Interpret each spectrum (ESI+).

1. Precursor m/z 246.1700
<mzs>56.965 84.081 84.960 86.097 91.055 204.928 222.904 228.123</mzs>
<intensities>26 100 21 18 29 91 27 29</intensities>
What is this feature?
Tentative composition C12H24NO4+. A better scan would help confirm this. Retention 153 s.

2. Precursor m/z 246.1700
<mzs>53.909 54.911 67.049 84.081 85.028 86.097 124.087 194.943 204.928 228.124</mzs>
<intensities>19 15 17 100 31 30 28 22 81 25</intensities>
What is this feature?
Tentative composition C12H24NO4+. Retention 154 s.

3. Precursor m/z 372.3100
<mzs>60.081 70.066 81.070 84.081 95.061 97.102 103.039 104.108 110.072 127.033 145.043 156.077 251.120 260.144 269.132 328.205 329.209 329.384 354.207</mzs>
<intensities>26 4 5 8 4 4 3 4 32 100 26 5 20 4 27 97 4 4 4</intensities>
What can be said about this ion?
Composition C21H42NO4+; not identified further. A better scan would help confirm this. Much of the strong signal is not assigned to this ion. Retention 155 s.

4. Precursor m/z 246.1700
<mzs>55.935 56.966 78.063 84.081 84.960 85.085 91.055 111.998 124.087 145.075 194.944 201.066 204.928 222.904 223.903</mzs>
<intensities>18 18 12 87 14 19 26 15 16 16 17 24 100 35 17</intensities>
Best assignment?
Tentative composition C12H24NO4+. A better scan would help confirm this. Retention 156 s.

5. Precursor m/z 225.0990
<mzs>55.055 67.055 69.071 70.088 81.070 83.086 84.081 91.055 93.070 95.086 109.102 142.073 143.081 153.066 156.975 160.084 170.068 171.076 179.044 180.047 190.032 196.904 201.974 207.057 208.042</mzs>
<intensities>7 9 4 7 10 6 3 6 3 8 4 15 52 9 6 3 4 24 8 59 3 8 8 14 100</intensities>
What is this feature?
By mass alone: 95.086 C7H11+, 91.055 C7H7+, 83.086 C6H11+, 81.070 C6H9+, 67.055 C5H7+, 55.055 C4H7+. Retention 156 s.

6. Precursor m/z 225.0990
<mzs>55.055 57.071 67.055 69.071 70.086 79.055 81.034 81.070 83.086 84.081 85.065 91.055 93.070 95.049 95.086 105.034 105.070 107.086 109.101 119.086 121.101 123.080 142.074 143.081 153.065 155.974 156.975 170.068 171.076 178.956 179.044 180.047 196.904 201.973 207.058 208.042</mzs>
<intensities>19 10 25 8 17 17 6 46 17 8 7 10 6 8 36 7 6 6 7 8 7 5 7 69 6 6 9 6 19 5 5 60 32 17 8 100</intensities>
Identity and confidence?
By mass alone: 119.086 C9H11+, 109.101 C8H13+, 107.086 C8H11+, 105.070 C8H9+, 95.086 C7H11+, 93.070 C7H9+, 91.055 C7H7+, 84.081 C5H10N+, 83.086 C6H11+, 81.070 C6H9+, 79.055 C6H7+, 69.071 C5H9+, 67.055 C5H7+, 57.071 C4H9+, 55.055 C4H7+. Retention 157 s.

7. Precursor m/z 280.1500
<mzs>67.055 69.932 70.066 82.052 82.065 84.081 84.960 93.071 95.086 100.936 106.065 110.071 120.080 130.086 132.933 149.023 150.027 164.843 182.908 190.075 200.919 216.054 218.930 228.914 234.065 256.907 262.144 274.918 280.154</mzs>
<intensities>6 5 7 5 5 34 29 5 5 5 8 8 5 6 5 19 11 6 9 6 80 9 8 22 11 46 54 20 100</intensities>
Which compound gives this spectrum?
Reads as inorganic or metal-containing ion. A better scan would help confirm this. Retention 158 s.

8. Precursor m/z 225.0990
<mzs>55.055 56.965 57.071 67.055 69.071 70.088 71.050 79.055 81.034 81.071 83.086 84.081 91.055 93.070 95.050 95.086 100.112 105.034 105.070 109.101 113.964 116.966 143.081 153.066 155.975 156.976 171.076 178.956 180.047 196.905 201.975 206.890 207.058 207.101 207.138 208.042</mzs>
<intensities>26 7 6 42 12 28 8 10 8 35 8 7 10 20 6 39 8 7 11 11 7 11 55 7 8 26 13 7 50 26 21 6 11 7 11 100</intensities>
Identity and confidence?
By mass alone: 109.101 C8H13+, 105.070 C8H9+, 100.112 C6H14N+, 95.086 C7H11+, 93.070 C7H9+, 91.055 C7H7+, 84.081 C5H10N+, 83.086 C6H11+, 81.071 C6H9+, 79.055 C6H7+, 69.071 C5H9+, 67.055 C5H7+, 57.071 C4H9+, 55.055 C4H7+. Retention 159 s.

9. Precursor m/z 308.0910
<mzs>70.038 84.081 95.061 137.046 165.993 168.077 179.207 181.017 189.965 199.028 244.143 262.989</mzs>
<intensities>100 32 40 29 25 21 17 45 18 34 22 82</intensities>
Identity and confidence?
By mass alone: 95.061 C5H7N2+, 84.081 C5H10N+. Often a marker: 84.081 (lysine or pipecolate immonium); isomers are possible. Retention 159 s.

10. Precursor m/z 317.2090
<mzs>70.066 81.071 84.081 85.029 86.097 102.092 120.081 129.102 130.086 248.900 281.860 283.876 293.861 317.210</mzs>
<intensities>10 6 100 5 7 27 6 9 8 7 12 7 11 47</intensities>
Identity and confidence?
By mass alone: 86.097 C5H12N+, 85.029 C4H5O2+, 84.081 C5H10N+, 81.071 C6H9+, 70.066 C4H8N+. Often a marker: 84.081 (lysine or pipecolate immonium); isomers are possible. Retention 159 s.

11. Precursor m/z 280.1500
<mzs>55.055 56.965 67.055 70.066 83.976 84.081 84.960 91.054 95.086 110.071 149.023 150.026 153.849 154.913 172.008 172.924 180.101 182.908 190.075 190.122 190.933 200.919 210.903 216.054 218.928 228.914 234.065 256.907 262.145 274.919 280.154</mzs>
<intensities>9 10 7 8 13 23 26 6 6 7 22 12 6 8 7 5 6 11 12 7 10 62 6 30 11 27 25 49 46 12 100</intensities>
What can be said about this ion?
Reads as inorganic or metal-containing ion. A better scan would help confirm this. Retention 160 s.

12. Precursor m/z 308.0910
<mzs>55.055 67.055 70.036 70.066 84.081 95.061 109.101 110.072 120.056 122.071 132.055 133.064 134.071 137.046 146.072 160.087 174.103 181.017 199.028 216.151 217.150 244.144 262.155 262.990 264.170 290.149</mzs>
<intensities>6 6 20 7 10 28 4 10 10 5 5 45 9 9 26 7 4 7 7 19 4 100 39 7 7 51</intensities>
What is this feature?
By mass alone: 95.061 C5H7N2+, 84.081 C5H10N+, 70.066 C4H8N+, 67.055 C5H7+, 55.055 C4H7+. Retention 160 s.

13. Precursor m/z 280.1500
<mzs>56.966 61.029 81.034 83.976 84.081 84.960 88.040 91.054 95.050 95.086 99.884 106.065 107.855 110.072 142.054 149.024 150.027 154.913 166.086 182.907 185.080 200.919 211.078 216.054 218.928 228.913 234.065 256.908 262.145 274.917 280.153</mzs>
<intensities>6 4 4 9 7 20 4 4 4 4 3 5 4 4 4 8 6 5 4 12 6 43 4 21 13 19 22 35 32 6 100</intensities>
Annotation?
Reads as inorganic or metal-containing ion. A better scan would help confirm this. Retention 161 s.

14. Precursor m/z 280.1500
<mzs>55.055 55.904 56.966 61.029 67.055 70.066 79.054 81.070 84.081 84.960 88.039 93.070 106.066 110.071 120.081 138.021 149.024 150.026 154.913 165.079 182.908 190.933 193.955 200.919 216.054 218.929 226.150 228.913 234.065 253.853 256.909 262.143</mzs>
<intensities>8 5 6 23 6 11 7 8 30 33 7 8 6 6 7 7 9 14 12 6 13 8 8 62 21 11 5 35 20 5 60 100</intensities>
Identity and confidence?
Reads as inorganic or metal-containing ion. A better scan would help confirm this. Retention 162 s.

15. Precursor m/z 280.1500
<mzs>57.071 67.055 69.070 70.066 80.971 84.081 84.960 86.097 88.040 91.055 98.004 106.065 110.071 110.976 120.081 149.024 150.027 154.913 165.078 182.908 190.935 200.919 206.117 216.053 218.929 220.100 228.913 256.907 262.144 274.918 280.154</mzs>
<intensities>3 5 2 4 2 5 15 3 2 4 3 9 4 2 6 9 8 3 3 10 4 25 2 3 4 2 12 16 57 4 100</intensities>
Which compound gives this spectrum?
Reads as inorganic or metal-containing ion. A better scan would help confirm this. Retention 163 s.

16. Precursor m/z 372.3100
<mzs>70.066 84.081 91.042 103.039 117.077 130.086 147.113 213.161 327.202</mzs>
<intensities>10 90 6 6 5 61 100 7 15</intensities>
<ann>"C4H8N+" "C5H10N+" "" "C4H7O3+" "" "C6H12NO2+" "" "" ""</ann>
Which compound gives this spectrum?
Composition C21H42NO4+; not identified further. Likely class: Carboxylic acids and derivatives. Retention 165 s.

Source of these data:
Species: Papio
MS platform: Q Exactive
Preparation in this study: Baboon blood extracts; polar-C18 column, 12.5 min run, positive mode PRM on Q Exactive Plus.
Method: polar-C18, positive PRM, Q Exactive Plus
Material: blood
Study: Massive UTEP BB Pos PRM 04192019
MassIVE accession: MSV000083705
